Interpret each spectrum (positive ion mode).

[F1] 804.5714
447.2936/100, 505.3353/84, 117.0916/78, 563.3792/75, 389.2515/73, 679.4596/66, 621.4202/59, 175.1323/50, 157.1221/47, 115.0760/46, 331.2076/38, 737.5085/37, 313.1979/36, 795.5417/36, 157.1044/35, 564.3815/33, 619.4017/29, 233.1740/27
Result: No annotation. It comes off at 9.8 min.

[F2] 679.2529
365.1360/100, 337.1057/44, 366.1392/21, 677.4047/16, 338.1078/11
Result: Tentative formulas, best first: C40H39O10+ (86% of fragment height). It comes off at 10.3 min.

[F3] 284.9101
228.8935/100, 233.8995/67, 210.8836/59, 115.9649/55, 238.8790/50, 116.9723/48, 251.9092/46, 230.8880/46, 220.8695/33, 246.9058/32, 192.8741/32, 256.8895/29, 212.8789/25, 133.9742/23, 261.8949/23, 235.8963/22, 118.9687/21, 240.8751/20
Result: Likely inorganic or metal-containing ion. Estimated probability 0.80. It comes off at 10.7 min.

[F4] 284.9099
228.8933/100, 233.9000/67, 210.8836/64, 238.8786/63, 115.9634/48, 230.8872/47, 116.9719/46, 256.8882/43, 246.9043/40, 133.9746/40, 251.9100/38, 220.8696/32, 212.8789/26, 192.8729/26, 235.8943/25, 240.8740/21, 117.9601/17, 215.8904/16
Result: Likely inorganic or metal-containing ion. Estimated probability 0.80. It comes off at 11.2 min.

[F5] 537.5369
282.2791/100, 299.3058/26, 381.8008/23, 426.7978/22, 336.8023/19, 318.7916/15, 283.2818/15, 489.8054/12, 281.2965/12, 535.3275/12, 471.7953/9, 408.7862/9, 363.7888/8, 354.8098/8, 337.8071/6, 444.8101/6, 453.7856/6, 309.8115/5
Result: [M+H]+ of C34H68N2O2; a weak lead is N-[2-(hexadecanoylamino)ethyl]hexadecanamide, CCCCCCCCCCCCCCCC(=O)NCCNC(=O)CCCCCCCCCCCCCCC or something close to it. Likely class: Fatty Acyls. Estimated probability 0.64. It comes off at 11.3 min.
Chance of each structure for C34H68N2O2 [M+H]+: N-[2-(hexadecanoylamino)ethyl]hexadecanamide, CCCCCCCCCCCCCCCC(=O)NCCNC(=O)CCCCCCCCCCCCCCC: 0.64 | none of these: 0.36

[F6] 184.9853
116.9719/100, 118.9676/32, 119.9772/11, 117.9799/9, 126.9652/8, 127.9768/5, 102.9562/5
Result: Likely inorganic or metal-containing ion. Estimated probability 0.80. It comes off at 11.6 min.

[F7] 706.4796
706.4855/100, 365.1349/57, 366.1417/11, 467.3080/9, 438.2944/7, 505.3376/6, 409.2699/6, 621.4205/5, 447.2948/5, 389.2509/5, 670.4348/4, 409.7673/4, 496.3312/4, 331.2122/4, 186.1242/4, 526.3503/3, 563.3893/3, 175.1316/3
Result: Tentative formulas, best first: C40H69NO7P+ (92% of fragment height). It comes off at 11.6 min.

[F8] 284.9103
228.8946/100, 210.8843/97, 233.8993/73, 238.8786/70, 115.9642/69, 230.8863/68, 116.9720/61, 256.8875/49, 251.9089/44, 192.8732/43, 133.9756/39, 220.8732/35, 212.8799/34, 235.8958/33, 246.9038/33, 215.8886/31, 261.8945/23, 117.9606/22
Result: Likely inorganic or metal-containing ion. Estimated probability 0.80. It comes off at 11.7 min.

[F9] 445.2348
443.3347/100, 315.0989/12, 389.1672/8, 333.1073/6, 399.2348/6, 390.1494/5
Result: Tentative composition C20H39NaO7P+. Much of the strong signal is not assigned to this ion. It comes off at 11.8 min.

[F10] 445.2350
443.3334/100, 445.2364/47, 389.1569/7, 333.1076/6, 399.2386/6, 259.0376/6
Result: Tentative composition C20H39NaO7P+. This scan alone may not settle the call. Much of the strong signal is not assigned to this ion. It comes off at 11.9 min.

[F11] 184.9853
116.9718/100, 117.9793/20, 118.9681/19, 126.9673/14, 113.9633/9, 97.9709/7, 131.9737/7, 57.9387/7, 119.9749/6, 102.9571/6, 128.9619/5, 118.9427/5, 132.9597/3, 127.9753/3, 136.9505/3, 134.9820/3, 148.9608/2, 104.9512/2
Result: Likely inorganic or metal-containing ion. Estimated probability 0.80. It comes off at 12.2 min.

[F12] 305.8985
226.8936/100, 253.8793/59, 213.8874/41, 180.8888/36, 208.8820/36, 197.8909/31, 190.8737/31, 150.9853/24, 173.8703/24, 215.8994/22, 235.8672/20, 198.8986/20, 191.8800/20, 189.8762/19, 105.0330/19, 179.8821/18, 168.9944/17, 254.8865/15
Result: Likely inorganic or metal-containing ion. Estimated probability 0.80. It comes off at 12.4 min.

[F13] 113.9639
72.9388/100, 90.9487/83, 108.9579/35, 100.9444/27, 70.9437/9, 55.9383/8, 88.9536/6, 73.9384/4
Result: Likely inorganic or metal-containing ion. Estimated probability 0.80. It comes off at 12.4 min.

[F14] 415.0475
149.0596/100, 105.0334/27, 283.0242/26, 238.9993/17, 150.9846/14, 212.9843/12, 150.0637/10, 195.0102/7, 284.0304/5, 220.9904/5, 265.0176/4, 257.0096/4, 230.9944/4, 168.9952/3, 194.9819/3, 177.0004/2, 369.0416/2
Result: Tentative formulas, best first: C15H15N2O10S+ (100% of fragment height). It comes off at 12.4 min.

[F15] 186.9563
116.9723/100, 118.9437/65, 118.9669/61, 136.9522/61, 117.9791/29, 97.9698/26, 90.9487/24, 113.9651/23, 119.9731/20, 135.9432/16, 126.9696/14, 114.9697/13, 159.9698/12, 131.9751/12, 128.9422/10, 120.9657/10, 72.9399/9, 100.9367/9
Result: Likely inorganic or metal-containing ion. Estimated probability 0.80. It comes off at 12.4 min.

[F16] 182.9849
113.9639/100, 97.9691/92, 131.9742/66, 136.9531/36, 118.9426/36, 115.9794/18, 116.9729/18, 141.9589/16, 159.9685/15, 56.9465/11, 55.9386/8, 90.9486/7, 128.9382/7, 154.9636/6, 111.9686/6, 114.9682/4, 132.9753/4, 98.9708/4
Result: Likely inorganic or metal-containing ion. Estimated probability 0.80. It comes off at 12.4 min.

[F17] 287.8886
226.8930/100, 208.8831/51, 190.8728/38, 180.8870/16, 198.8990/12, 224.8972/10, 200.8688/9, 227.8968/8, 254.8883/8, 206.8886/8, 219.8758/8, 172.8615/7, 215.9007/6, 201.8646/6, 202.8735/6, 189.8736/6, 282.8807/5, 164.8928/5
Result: Likely inorganic or metal-containing ion. Estimated probability 0.80. It comes off at 12.4 min.

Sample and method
Source: Homo sapiens
MS platform: maXis
Preparation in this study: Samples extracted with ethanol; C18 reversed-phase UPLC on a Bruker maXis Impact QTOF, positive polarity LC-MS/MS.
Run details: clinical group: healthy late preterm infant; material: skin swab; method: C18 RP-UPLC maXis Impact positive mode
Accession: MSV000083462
